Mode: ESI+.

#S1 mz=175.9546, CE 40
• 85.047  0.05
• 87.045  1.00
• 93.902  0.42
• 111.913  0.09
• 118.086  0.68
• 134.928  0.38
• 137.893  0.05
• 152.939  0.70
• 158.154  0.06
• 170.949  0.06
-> Reads as inorganic or metal-containing ion. (p = 0.80). It comes off at 3.0 min.

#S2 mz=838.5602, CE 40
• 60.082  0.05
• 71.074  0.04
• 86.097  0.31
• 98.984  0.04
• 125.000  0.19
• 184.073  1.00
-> Fragments with one fitting formula: 86.097 C5H12N+, 60.082 C3H10N+. It comes off at 2.9 min.

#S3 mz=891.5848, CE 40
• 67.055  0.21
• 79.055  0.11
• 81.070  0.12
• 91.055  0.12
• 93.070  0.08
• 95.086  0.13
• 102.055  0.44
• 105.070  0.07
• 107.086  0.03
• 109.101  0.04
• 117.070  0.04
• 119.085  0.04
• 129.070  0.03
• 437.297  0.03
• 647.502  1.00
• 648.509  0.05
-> Fragments with one fitting formula: 105.070 C8H9+, 102.055 C4H8NO2+, 95.086 C7H11+, 93.070 C7H9+, 91.055 C7H7+, 81.070 C6H9+, 79.055 C6H7+, 67.055 C5H7+. It comes off at 4.7 min.

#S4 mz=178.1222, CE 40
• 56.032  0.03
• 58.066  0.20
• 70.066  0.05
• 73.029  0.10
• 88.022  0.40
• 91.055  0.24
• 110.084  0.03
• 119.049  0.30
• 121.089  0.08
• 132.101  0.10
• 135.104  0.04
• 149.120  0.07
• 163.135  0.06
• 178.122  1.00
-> Composition C11H16NO+; not identified further. (p = 1.00) The spectrum may be mixed. It comes off at 1.8 min.
Peaks:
58.066 C3H8N+
70.066 C4H8N+
91.055 C7H7+
119.049 C8H7O+
121.089 C8H11N+•
149.120 C10H15N+•
178.122 C11H16NO+ precursor
Structure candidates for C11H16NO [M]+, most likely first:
trimethyl(phenacyl)azanium, C[N+](C)(C)CC(=O)c1ccccc1: 0.29
trimethyl-(2-oxo-1-phenylethyl)azanium, C[N+](C)(C)C(C=O)c1ccccc1: 0.06
(4-formylphenyl)methyl-trimethylazanium, C[N+](C)(C)Cc1ccc(C=O)cc1: 0.05
none of these: 0.60

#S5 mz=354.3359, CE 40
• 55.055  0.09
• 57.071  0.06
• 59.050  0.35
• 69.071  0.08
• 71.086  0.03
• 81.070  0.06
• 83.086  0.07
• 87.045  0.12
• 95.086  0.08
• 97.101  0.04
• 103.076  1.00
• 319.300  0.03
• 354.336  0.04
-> Best ion formula, uncertain: C22H44NO2+. (p = 0.50) The spectrum may be mixed. It comes off at 1.9 min.
Peaks:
55.055 C4H7+
57.071 C4H9+
59.050 C3H7O+
69.071 C5H9+
81.070 C6H9+
83.086 C6H11+
87.045 C4H7O2+
95.086 C7H11+
103.076 C5H11O2+
354.336 C22H44NO2+ precursor

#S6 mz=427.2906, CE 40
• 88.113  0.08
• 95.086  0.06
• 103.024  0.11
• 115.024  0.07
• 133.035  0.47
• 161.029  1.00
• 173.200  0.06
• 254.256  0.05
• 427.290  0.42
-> Fragments with one fitting formula: 95.086 C7H11+, 88.113 C5H14N+. It comes off at 3.0 min.

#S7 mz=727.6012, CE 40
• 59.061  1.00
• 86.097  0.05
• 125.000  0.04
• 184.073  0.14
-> Fragments with one fitting formula: 86.097 C5H12N+, 59.061 C2H7N2+. It comes off at 2.0 min.

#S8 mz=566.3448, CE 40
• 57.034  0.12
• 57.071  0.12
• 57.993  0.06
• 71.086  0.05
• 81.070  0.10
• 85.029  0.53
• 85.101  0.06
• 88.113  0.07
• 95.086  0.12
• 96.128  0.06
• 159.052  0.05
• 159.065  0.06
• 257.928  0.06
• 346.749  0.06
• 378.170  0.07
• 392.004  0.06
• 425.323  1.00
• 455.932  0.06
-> Composition C27H53NO9P+; not identified further. It comes off at 1.9 min.

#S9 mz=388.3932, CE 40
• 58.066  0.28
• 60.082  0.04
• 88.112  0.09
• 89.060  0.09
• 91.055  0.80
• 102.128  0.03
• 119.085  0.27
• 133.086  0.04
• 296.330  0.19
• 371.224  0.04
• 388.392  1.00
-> [M]+ of C27H50N; probably N-Benzyldimethylstearyl ammonium, CCCCCCCCCCCCCCCCCC[N+](C)(C)Cc1ccccc1 or a near isomer. Likely class: Benzene and substituted derivatives. (p = 0.80). It comes off at 3.6 min.
Peaks:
58.066 C3H8N+
60.082 C3H10N+
88.112 C5H14N+
91.055 C7H7+
119.085 C9H11+
388.392 C27H50N+ precursor
Structure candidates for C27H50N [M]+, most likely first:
N-Benzyldimethylstearyl ammonium, CCCCCCCCCCCCCCCCCC[N+](C)(C)Cc1ccccc1: 0.80
hexadecyl-dimethyl-(1-phenylpropan-2-yl)azanium, CCCCCCCCCCCCCCCC[N+](C)(C)C(C)Cc1ccccc1: 0.12
none of these: 0.08

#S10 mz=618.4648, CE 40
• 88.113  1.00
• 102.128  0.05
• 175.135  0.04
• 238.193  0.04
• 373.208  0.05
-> Fragments with one fitting formula: 102.128 C6H16N+, 88.113 C5H14N+. It comes off at 4.5 min.

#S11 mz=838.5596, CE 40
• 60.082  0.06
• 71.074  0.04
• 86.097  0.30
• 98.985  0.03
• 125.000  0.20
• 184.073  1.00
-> Fragments with one fitting formula: 86.097 C5H12N+, 60.082 C3H10N+. It comes off at 3.5 min.

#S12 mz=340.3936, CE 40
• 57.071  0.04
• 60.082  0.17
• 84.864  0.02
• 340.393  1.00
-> Best ion formula, uncertain: C23H50N+. (p = 0.84). It comes off at 2.5 min.
Peaks:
57.071 C4H9+
60.082 C3H10N+
340.393 C23H50N+ precursor
Structure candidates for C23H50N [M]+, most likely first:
icosan-4-yl(trimethyl)azanium, CCCCCCCCCCCCCCCCC(CCC)[N+](C)(C)C: 0.07
icosan-2-yl(trimethyl)azanium, CCCCCCCCCCCCCCCCCCC(C)[N+](C)(C)C: 0.05
icosan-9-yl(trimethyl)azanium, CCCCCCCCCCCC(CCCCCCCC)[N+](C)(C)C: 0.05
Eicosyltrimethylammonium, CCCCCCCCCCCCCCCCCCCC[N+](C)(C)C: 0.04
icosan-10-yl(trimethyl)azanium, CCCCCCCCCCC(CCCCCCCCC)[N+](C)(C)C: 0.04
none of these: 0.75

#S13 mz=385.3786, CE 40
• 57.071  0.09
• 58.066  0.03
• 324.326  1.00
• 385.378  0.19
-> [M+H]+ of C23H48N2O2; a weak lead is N,N-dimethyl-3-(octadecanoylamino)propan-1-amine oxide, CCCCCCCCCCCCCCCCCC(=O)NCCC[N+](C)(C)[O-] or something close to it. Likely class: Fatty Acyls. (p = 0.56). It comes off at 1.9 min.
Peaks:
57.071 C4H9+
324.326 C21H42NO+
385.378 C23H49N2O2+ precursor
Structure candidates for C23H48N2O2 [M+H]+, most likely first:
N,N-dimethyl-3-(octadecanoylamino)propan-1-amine oxide, CCCCCCCCCCCCCCCCCC(=O)NCCC[N+](C)(C)[O-]: 0.56
CC(C)CCCCCCCCCCCCCCC(=O)NCCC[N+](C)(C)[O-]: 0.05
none of these: 0.39

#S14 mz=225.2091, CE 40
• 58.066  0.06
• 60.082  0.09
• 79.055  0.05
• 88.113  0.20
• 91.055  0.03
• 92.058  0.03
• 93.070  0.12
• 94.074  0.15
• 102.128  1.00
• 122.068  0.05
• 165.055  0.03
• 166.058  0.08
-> Fragments with one fitting formula: 102.128 C6H16N+, 88.113 C5H14N+, 60.082 C3H10N+, 58.066 C3H8N+. The spectrum may be mixed. It comes off at 3.3 min.

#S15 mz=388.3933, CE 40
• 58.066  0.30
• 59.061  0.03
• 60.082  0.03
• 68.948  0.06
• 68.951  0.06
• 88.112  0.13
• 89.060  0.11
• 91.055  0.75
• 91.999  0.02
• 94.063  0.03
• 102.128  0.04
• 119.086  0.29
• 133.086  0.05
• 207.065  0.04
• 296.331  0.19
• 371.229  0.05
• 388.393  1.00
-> [M]+ of C27H50N; probably N-Benzyldimethylstearyl ammonium, CCCCCCCCCCCCCCCCCC[N+](C)(C)Cc1ccccc1 or a near isomer. Likely class: Benzene and substituted derivatives. (p = 0.80) The spectrum may be mixed. It comes off at 4.4 min.
Peaks:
58.066 C3H8N+
88.112 C5H14N+
91.055 C7H7+
102.128 C6H16N+
119.086 C9H11+
296.331 C20H42N+
388.393 C27H50N+ precursor
Structure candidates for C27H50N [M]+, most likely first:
N-Benzyldimethylstearyl ammonium, CCCCCCCCCCCCCCCCCC[N+](C)(C)Cc1ccccc1: 0.80
hexadecyl-dimethyl-(1-phenylpropan-2-yl)azanium, CCCCCCCCCCCCCCCC[N+](C)(C)C(C)Cc1ccccc1: 0.12
none of these: 0.08

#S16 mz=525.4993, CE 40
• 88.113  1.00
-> Fragments with one fitting formula: 88.113 C5H14N+. Tentative formulas, best first: C32H65N2O3+, score 0.74. The first would be C32H64N2O3 as [M+H]+. It comes off at 4.6 min.

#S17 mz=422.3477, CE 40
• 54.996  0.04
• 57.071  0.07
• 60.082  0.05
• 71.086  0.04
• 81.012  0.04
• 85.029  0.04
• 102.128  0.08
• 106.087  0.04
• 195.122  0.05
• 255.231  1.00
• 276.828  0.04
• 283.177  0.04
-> Composition C22H48NO6+; not identified further. Much of the strong signal is not assigned to this ion. It comes off at 1.6 min.

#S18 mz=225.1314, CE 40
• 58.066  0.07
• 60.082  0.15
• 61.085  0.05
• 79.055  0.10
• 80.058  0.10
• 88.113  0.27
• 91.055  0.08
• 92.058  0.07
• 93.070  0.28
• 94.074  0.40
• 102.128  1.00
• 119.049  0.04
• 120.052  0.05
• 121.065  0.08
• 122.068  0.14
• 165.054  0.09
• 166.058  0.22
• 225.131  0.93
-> Composition C12H18NO3+; not identified further. What was isolated is the M+1 isotope of that ion. It comes off at 2.7 min.

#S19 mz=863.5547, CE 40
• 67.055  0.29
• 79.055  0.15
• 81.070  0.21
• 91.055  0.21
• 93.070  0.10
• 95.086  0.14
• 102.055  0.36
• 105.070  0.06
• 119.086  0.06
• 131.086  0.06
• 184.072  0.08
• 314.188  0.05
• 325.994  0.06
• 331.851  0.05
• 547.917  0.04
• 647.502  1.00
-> Fragments with one fitting formula: 131.086 C10H11+, 119.086 C9H11+, 105.070 C8H9+, 102.055 C4H8NO2+, 95.086 C7H11+, 93.070 C7H9+, 91.055 C7H7+, 81.070 C6H9+, 79.055 C6H7+, 67.055 C5H7+. It comes off at 4.7 min.

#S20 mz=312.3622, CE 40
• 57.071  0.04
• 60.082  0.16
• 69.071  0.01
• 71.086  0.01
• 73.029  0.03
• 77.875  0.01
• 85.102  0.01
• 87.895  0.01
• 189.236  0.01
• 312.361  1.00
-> [M]+ of C21H46N; probably trimethyl(octadecyl)azanium, CCCCCCCCCCCCCCCCCC[N+](C)(C)C or a near isomer. Likely class: Organonitrogen compounds. (p = 0.75). It comes off at 1.7 min.
Peaks:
57.071 C4H9+
60.082 C3H10N+
69.071 C5H9+
71.086 C5H11+
85.102 C6H13+
312.361 C21H46N+ precursor
Structure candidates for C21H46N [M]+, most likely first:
trimethyl(octadecyl)azanium, CCCCCCCCCCCCCCCCCC[N+](C)(C)C: 0.75
none of these: 0.25

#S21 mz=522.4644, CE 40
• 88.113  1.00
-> Fragments with one fitting formula: 88.113 C5H14N+. Tentative formulas, best first: C29H65NO4P+, score 0.36. It comes off at 4.5 min.

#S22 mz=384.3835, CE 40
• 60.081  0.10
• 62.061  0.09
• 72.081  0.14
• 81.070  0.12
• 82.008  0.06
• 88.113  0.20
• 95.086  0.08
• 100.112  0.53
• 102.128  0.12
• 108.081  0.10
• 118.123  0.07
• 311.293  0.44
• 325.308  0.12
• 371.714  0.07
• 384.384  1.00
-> Best ion formula, uncertain: C24H50NO2+. (p = 0.75). It comes off at 2.2 min.
Peaks:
60.081 C3H10N+
62.061 C2H8NO+
72.081 C4H10N+
81.070 C6H9+
88.113 C5H14N+
95.086 C7H11+
100.112 C6H14N+
102.128 C6H16N+
108.081 C7H10N+
118.123 C6H16NO+
384.384 C24H50NO2+ precursor
Structure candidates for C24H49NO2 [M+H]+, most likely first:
Diethylaminoethyl stearate, CCCCCCCCCCCCCCCCCC(=O)OCCN(CC)CC: 0.13
2-(butylamino)ethyl 16-methylheptadecanoate, CCCCNCCOC(=O)CCCCCCCCCCCCCCC(C)C: 0.05
none of these: 0.82

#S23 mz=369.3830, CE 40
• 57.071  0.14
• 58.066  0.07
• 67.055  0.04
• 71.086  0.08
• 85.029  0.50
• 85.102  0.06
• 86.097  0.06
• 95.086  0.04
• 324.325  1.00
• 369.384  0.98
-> [M+H]+ of C23H48N2O; a weak lead is Stearamidopropyl dimethylamine, CCCCCCCCCCCCCCCCCC(=O)NCCCN(C)C or something close to it. A better scan would help confirm this. (p = 0.67). It comes off at 1.8 min.
Peaks:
57.071 C4H9+
58.066 C3H8N+
71.086 C5H11+
85.102 C6H13+
86.097 C5H12N+
95.086 C7H11+
324.325 C21H42NO+
369.384 C23H49N2O+ precursor
Structure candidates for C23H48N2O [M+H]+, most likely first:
Stearamidopropyl dimethylamine, CCCCCCCCCCCCCCCCCC(=O)NCCCN(C)C: 0.67
N-[3-(dimethylamino)propyl]-16-methylheptadecanamide, CC(C)CCCCCCCCCCCCCCC(=O)NCCCN(C)C: 0.09
none of these: 0.24

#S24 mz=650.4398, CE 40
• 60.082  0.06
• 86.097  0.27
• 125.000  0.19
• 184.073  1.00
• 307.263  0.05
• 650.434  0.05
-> Probably PC 25:1;O, C33H65NO9P, as [M]+. (p = 0.70). It comes off at 1.6 min.
Peaks:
60.082 C3H10N+
86.097 C5H12N+
125.000 C2H6O4P+
184.073 C5H15NO4P+
307.263 C20H35O2+
650.434 C33H65NO9P+ precursor

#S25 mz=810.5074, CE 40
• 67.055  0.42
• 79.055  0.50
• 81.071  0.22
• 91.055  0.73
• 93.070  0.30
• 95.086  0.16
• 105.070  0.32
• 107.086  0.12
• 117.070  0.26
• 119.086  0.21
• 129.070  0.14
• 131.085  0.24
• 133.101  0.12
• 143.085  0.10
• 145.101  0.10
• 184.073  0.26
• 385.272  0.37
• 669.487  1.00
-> Composition C47H73NO8P+; not identified further. Likely class: Glycerophospholipids. (p = 0.97). It comes off at 4.5 min.
Peaks:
67.055 C5H7+
79.055 C6H7+
81.071 C6H9+
91.055 C7H7+
93.070 C7H9+
95.086 C7H11+
105.070 C8H9+
107.086 C8H11+
117.070 C9H9+
119.086 C9H11+
129.070 C10H9+
131.085 C10H11+
133.101 C10H13+
143.085 C11H11+
145.101 C11H13+
184.073 C5H15NO4P+
385.272 C18H42O6P+

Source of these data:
Species: Mus musculus
Mass spectrometer: Thermo Q Exactive Plus Orbitrap
Sample metadata: time: 3 days post-surgery; genotype: Fgf21 floxed control (wild type); treatment: sham surgery (control); material: heart; method: positive ion mode, reversed phase C18; chromatography: Reversed phase; ACQUITY UPLC CSH C18 (100 x 2.1mm,1.7um)
Data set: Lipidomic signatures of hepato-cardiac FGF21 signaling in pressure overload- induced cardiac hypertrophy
